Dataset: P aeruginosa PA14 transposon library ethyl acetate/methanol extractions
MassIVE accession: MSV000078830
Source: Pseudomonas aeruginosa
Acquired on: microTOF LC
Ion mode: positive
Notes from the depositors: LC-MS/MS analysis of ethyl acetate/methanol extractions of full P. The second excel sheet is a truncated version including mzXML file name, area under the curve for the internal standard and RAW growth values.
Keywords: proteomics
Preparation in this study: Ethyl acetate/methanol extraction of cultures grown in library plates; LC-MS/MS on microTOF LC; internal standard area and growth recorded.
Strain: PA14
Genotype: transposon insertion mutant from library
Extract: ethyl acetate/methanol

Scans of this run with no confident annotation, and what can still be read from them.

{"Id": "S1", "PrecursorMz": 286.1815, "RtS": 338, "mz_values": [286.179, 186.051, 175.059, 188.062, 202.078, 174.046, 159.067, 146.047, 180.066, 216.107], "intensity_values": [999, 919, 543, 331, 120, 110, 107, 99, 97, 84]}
Best ion formula, uncertain: C18H24NO2+. This scan alone may not settle the call. Much of the strong signal is not assigned to this ion.

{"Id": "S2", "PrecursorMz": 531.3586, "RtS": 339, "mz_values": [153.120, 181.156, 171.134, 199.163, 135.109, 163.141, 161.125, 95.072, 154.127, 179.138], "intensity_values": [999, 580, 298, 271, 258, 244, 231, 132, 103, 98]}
Ion formula C28H51O9+; adduct and structure open. This scan alone may not settle the call. Much of the strong signal is not assigned to this ion.

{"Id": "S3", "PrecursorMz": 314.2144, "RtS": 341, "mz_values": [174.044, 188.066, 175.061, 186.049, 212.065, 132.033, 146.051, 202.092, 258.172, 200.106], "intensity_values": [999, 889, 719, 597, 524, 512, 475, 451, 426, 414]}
Ion formula C20H28NO2+; adduct and structure open. This scan alone may not settle the call.

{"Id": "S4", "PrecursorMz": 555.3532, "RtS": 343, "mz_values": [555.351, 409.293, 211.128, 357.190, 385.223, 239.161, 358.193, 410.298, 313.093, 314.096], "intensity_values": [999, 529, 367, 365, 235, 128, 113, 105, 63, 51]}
[M+Na]+ of C28H52O9; a weak lead is CCCCCCCCCC(CC(=O)O)OC(=O)CC(CCCCCCC)OC1OC(C)C(O)C(O)C1O or something close to it. Likely class: Fatty Acyls. Confidence 0.51.
Assigned peaks: m/z 211.128 C10H20NaO3+; m/z 239.161 C12H24NaO3+; m/z 313.093 C12H18NaO8+; m/z 409.293 C22H42NaO5+; m/z 555.351 C28H52NaO9+ (precursor)
Candidates for C28H52O9 [M+Na]+, with the chance of each: 0.41 CCCCCCCCCC(CC(=O)O)OC(=O)CC(CCCCCCC)OC1OC(C)C(O)C(O)C1O; 0.14 CCCCCCCCCC(CC(=O)OC(CCCCCCC)CC(=O)O)OC1OC(C)C(O)C(O)C1O; 0.45 other

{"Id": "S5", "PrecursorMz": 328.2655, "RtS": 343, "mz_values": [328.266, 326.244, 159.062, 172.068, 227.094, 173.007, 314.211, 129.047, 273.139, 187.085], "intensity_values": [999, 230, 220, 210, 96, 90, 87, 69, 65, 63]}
Best ion formula, uncertain: C22H34NO+. This scan alone may not settle the call.

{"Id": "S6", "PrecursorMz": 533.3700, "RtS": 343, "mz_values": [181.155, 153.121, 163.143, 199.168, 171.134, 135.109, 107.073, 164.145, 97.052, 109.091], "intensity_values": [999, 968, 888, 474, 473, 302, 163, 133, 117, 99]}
Best ion formula, uncertain: C28H53O9+. This scan alone may not settle the call. Much of the strong signal is not assigned to this ion.

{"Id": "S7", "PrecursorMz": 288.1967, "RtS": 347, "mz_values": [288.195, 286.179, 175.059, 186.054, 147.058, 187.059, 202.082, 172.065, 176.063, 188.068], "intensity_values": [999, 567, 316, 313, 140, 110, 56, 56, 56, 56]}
Best ion formula, uncertain: C18H26NO2+. This scan alone may not settle the call.

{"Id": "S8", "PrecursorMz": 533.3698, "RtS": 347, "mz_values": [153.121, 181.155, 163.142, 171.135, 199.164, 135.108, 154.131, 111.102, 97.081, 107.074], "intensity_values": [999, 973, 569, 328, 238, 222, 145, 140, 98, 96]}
Ion formula C28H53O9+; adduct and structure open. This scan alone may not settle the call. Much of the strong signal is not assigned to this ion.

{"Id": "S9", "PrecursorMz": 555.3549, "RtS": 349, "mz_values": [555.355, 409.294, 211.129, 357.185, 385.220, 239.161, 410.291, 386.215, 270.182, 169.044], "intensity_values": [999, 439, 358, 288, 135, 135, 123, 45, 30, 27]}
[M+Na]+ of C28H52O9; a weak lead is CCCCCCCCCC(CC(=O)O)OC(=O)CC(CCCCCCC)OC1OC(C)C(O)C(O)C1O or something close to it. Confidence 0.51.
Assigned peaks: m/z 211.129 C10H20NaO3+; m/z 239.161 C12H24NaO3+; m/z 357.185 C16H30NaO7+; m/z 555.355 C28H52NaO9+ (precursor)
Candidates for C28H52O9 [M+Na]+, with the chance of each: 0.41 CCCCCCCCCC(CC(=O)O)OC(=O)CC(CCCCCCC)OC1OC(C)C(O)C(O)C1O; 0.14 CCCCCCCCCC(CC(=O)OC(CCCCCCC)CC(=O)O)OC1OC(C)C(O)C(O)C1O; 0.45 other

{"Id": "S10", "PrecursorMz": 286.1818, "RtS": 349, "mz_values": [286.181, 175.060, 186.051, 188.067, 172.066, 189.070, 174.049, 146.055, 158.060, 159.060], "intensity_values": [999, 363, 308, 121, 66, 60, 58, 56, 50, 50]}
Best ion formula, uncertain: C18H24NO2+. This scan alone may not settle the call.

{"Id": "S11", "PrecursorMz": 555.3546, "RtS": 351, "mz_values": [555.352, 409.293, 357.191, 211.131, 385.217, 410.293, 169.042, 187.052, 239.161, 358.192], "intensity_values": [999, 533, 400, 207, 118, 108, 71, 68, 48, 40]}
[M+Na]+ of C28H52O9; a weak lead is CCCCCCCCCC(CC(=O)O)OC(=O)CC(CCCCCCC)OC1OC(C)C(O)C(O)C1O or something close to it. Confidence 0.52.
Assigned peaks: m/z 239.161 C12H24NaO3+; m/z 409.293 C22H42NaO5+; m/z 555.352 C28H52NaO9+ (precursor)
Candidates for C28H52O9 [M+Na]+, with the chance of each: 0.40 CCCCCCCCCC(CC(=O)O)OC(=O)CC(CCCCCCC)OC1OC(C)C(O)C(O)C1O; 0.15 CCCCCCCCCC(CC(=O)OC(CCCCCCC)CC(=O)O)OC1OC(C)C(O)C(O)C1O; 0.45 other

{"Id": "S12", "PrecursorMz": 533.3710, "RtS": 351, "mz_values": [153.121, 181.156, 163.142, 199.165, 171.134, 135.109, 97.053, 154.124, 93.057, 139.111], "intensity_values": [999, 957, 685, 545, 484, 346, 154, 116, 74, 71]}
Best ion formula, uncertain: C28H53O9+. This scan alone may not settle the call. Much of the strong signal is not assigned to this ion.

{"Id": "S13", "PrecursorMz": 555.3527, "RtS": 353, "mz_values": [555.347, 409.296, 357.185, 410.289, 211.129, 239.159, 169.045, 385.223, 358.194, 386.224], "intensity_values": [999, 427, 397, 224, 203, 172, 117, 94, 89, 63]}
[M+Na]+ of C28H52O9; a weak lead is CCCCCCCCCC(CC(=O)O)OC(=O)CC(CCCCCCC)OC1OC(C)C(O)C(O)C1O or something close to it. Likely class: Fatty Acyls. Confidence 0.51.
Assigned peaks: m/z 211.129 C10H20NaO3+; m/z 239.159 C12H24NaO3+; m/z 357.185 C16H30NaO7+; m/z 555.347 C28H52NaO9+ (precursor)
Candidates for C28H52O9 [M+Na]+, with the chance of each: 0.41 CCCCCCCCCC(CC(=O)O)OC(=O)CC(CCCCCCC)OC1OC(C)C(O)C(O)C1O; 0.14 CCCCCCCCCC(CC(=O)OC(CCCCCCC)CC(=O)O)OC1OC(C)C(O)C(O)C1O; 0.45 other

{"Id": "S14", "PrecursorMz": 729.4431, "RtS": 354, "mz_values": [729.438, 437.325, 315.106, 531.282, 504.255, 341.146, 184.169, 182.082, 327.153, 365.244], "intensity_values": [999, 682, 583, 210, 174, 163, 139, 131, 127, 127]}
Likely formula C36H66O13 ([M+Na]+, ion C36H66NaO13+). This scan alone may not settle the call. Confidence 0.80.
Assigned peaks: m/z 341.146 C13H25O10+; m/z 729.438 C36H66NaO13+ (precursor)
Candidates for C36H66O13 [M+Na]+, with the chance of each: 0.35 CCCCCCCCCC(CC(=O)O)OC(=O)CC(CCCCCCCCC)OC1OC(C)C(O)C(O)C1OC1OC(C)C(O)C(O)C1O; 0.65 other

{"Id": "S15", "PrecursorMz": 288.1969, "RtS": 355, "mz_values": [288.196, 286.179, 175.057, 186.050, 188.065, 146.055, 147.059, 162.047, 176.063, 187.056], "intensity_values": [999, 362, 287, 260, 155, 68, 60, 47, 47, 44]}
Ion formula C18H26NO2+; adduct and structure open. This scan alone may not settle the call.

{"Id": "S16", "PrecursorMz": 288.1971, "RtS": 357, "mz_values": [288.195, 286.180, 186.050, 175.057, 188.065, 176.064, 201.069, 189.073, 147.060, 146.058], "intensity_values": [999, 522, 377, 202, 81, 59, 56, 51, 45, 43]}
Best ion formula, uncertain: C18H26NO2+. This scan alone may not settle the call.

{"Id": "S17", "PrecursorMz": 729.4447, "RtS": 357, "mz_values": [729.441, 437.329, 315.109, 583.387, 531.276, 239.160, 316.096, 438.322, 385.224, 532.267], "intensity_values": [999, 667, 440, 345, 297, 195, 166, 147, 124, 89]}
Likely formula C36H66O13 ([M+Na]+, ion C36H66NaO13+). This scan alone may not settle the call. Confidence 0.76.
Assigned peaks: m/z 239.160 C12H24NaO3+; m/z 729.441 C36H66NaO13+ (precursor)
Candidates for C36H66O13 [M+Na]+, with the chance of each: 0.14 CCCCCCCCCCCC(CC(=O)OC(CCCCCCC)CC(=O)O)OC1OC(C)C(O)C(O)C1OC1OC(C)C(O)C(O)C1O (in silico); 0.86 other

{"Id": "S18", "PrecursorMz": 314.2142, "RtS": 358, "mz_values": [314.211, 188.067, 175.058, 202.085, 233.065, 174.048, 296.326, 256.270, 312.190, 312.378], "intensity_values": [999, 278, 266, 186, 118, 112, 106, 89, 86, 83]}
Best ion formula, uncertain: C20H28NO2+. This scan alone may not settle the call.

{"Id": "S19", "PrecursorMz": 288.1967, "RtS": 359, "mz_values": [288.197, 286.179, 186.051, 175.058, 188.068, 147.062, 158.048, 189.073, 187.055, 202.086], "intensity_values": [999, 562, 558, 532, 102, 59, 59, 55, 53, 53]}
Best ion formula, uncertain: C18H26NO2+. This scan alone may not settle the call.

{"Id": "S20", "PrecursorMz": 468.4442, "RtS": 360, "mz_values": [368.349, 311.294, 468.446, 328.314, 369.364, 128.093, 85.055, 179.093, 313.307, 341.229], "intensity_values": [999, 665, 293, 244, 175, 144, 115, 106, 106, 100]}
Likely CCCCCCCCCCCCCCCCCC(=O)OCCN1C(C)(C)CC(O)CC1(C)C or a close isomer (C29H57NO3, [M+H]+). Likely class: Fatty Acyls. Confidence 0.73.
Assigned peaks: m/z 311.294 C20H39O2+; m/z 313.307 C20H41O2+; m/z 368.349 C23H46NO2+; m/z 468.446 C29H58NO3+ (precursor)
Candidates for C29H57NO3 [M+H]+, with the chance of each: 0.73 CCCCCCCCCCCCCCCCCC(=O)OCCN1C(C)(C)CC(O)CC1(C)C; 0.27 other

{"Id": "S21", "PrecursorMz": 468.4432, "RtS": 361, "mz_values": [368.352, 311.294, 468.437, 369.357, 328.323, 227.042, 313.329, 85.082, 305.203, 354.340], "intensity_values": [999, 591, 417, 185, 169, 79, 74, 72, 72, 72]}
[M+H]+ of C29H57NO3; a weak lead is CCCCCCCCCCCCCCCCCC(=O)OCCN1C(C)(C)CC(O)CC1(C)C or something close to it. Confidence 0.59.
Assigned peaks: m/z 311.294 C20H39O2+; m/z 328.323 C20H42NO2+; m/z 354.340 C22H44NO2+; m/z 368.352 C23H46NO2+; m/z 468.437 C29H58NO3+ (precursor)
Candidates for C29H57NO3 [M+H]+, with the chance of each: 0.59 CCCCCCCCCCCCCCCCCC(=O)OCCN1C(C)(C)CC(O)CC1(C)C; 0.41 other

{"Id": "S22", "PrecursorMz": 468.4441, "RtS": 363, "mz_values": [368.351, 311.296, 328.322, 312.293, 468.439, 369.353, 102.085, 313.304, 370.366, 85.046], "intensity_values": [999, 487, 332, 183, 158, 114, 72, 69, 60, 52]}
[M+H]+ of C29H57NO3; a weak lead is CCCCCCCCCCCCCCCCCC(=O)OCCN1C(C)(C)CC(O)CC1(C)C or something close to it. Likely class: Fatty Acyls. This scan alone may not settle the call. Confidence 0.65.
Assigned peaks: m/z 311.296 C20H39O2+; m/z 328.322 C20H42NO2+; m/z 368.351 C23H46NO2+; m/z 370.366 C23H48NO2+ loss of C6H10O; m/z 468.439 C29H58NO3+ (precursor)
Candidates for C29H57NO3 [M+H]+, with the chance of each: 0.65 CCCCCCCCCCCCCCCCCC(=O)OCCN1C(C)(C)CC(O)CC1(C)C; 0.35 other

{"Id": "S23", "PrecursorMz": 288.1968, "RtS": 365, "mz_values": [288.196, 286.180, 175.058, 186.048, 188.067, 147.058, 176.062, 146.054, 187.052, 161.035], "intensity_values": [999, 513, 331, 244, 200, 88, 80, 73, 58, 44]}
Ion formula C18H26NO2+; adduct and structure open. This scan alone may not settle the call.

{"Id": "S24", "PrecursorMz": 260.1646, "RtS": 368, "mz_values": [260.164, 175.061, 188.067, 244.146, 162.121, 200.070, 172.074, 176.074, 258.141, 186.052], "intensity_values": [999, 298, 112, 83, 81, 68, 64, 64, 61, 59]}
[M+H]+ of C16H21NO2; a weak lead is 2-heptyl-3-hydroxy-4(1H)-Quinolone, CCCCCCCc1nc2ccccc2c(O)c1O or something close to it.

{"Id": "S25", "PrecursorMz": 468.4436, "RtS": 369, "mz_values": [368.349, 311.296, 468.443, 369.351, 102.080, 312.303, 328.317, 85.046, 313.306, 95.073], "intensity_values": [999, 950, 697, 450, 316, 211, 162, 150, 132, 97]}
[M+H]+ of C29H57NO3; a weak lead is CCCCCCCCCCCCCCCCCC(=O)OCCN1C(C)(C)CC(O)CC1(C)C or something close to it. Confidence 0.57.
Assigned peaks: m/z 311.296 C20H39O2+; m/z 313.306 C20H41O2+; m/z 368.349 C23H46NO2+; m/z 468.443 C29H58NO3+ (precursor)
Candidates for C29H57NO3 [M+H]+, with the chance of each: 0.57 CCCCCCCCCCCCCCCCCC(=O)OCCN1C(C)(C)CC(O)CC1(C)C; 0.43 other

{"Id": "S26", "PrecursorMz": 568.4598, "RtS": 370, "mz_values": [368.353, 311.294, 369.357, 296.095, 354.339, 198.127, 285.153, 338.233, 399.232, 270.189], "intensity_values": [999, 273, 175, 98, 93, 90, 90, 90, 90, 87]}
Likely formula C33H61NO6 ([M+H]+, ion C33H62NO6+). This scan alone may not settle the call. Confidence 0.80.
Assigned peaks: m/z 198.127 C14H16N+; m/z 311.294 C20H39O2+; m/z 338.233 C19H32NO4+; m/z 354.339 C22H44NO2+; m/z 368.353 C23H46NO2+
Candidates for C33H61NO6 [M+H]+, with the chance of each: 0.16 CCCCCCCCCCCCCCCCCC(=O)OCCN1C(C)(C)CC(OC(=O)CCC(=O)O)CC1(C)C (in silico); 0.84 other

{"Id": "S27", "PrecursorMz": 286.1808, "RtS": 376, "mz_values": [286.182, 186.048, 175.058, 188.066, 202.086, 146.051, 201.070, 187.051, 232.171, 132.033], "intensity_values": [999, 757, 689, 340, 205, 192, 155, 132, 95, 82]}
Likely formula C18H23NO2 ([M+H]+, ion C18H24NO2+). Much of the strong signal is not assigned to this ion.

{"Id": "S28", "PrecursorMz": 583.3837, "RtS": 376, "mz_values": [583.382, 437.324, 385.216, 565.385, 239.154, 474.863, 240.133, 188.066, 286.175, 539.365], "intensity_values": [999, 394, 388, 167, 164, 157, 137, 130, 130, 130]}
Likely formula C30H56O9 ([M+Na]+, ion C30H56NaO9+). This scan alone may not settle the call. Confidence 0.92.
Assigned peaks: m/z 385.216 C18H34NaO7+; m/z 437.324 C24H46NaO5+; m/z 583.382 C30H56NaO9+ (precursor)
Candidates for C30H56O9 [M+Na]+, with the chance of each: 0.45 CCCCCCCCCC(CC(=O)O)OC(=O)CC(CCCCCCCCC)OC1OC(C)C(O)C(O)C1O; 0.55 other

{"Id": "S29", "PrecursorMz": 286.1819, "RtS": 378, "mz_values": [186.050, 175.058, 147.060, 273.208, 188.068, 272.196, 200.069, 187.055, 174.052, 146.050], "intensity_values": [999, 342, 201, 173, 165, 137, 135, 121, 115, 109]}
Best ion formula, uncertain: C18H24NO2+. This scan alone may not settle the call. Much of the strong signal is not assigned to this ion.

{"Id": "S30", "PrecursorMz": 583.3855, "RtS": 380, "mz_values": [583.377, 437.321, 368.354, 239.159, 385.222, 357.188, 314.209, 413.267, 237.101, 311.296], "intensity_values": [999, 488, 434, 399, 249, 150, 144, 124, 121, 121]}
Likely formula C30H56O9 ([M+Na]+, ion C30H56NaO9+). Likely class: Fatty Acyls. This scan alone may not settle the call. Confidence 0.91.
Assigned peaks: m/z 239.159 C12H24NaO3+; m/z 311.296 C20H39O2+; m/z 437.321 C24H46NaO5+; m/z 583.377 C30H56NaO9+ (precursor)
Candidates for C30H56O9 [M+Na]+, with the chance of each: 0.45 CCCCCCCCCC(CC(=O)O)OC(=O)CC(CCCCCCCCC)OC1OC(C)C(O)C(O)C1O; 0.55 other

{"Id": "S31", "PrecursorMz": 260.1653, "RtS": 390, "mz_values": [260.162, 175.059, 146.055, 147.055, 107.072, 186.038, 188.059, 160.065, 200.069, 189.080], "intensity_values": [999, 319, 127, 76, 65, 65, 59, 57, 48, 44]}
Best ion formula, uncertain: C16H22NO2+.

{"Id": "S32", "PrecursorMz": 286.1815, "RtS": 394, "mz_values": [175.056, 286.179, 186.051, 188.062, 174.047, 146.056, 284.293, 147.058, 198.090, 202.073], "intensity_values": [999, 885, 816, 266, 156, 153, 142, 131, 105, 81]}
Likely formula C18H23NO2 ([M+H]+, ion C18H24NO2+). Much of the strong signal is not assigned to this ion.

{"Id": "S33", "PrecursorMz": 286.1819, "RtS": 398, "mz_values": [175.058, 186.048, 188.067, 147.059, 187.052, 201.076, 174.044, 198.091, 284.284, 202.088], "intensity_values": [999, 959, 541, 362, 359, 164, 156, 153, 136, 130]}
Best ion formula, uncertain: C18H24NO2+. This scan alone may not settle the call. Much of the strong signal is not assigned to this ion.

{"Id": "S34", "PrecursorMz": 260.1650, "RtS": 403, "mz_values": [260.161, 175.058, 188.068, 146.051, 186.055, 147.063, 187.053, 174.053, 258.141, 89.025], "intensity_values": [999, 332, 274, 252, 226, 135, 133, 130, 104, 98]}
Best ion formula, uncertain: C16H22NO2+. Much of the strong signal is not assigned to this ion.
